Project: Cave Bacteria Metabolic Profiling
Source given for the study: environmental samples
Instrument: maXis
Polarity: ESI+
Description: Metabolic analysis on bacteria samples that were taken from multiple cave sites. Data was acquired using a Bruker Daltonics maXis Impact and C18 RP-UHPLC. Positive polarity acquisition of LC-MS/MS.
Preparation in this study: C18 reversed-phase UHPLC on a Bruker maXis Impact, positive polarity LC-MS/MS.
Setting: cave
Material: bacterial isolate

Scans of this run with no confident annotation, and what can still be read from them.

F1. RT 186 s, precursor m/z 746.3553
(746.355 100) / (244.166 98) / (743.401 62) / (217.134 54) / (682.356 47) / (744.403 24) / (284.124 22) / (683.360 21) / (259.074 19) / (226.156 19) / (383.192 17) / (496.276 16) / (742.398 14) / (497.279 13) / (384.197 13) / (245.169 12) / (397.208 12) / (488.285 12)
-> C35H52N7O9S+; most likely C35H51N7O9S as [M+H]+. No structure assigned. Likely class: Polypeptides.
Candidates for C35H51N7O9S [M+H]+, with the chance of each: CS(=O)CCC(NC(=O)C1CCC(=O)N1)C(=O)N1CCCC1C(=O)NC(Cc1ccccc1)C(=O)N1CCCC1C(=O)NC(CCCCN)C(=O)O (in silico): 0.12; none of these: 0.88
Annotated peaks: m/z 746.355 precursor; m/z 244.166 C11H22N3O3+; m/z 226.156 C11H20N3O2+; m/z 217.134 C13H17N2O+

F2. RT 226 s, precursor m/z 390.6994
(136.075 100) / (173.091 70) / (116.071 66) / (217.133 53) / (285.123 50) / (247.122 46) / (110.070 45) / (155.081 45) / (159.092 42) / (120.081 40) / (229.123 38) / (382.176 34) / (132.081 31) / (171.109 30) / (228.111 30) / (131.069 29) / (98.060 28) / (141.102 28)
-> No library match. Formula: undetermined. By mass alone: 116.071 C5H10NO2+.

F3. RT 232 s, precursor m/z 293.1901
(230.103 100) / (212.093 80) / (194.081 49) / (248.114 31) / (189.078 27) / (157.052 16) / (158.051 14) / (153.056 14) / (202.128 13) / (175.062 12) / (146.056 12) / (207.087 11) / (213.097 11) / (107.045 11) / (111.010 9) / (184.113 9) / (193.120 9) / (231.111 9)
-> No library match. Formula: undetermined. Neutral losses: C3H9NO2 to 202.128.
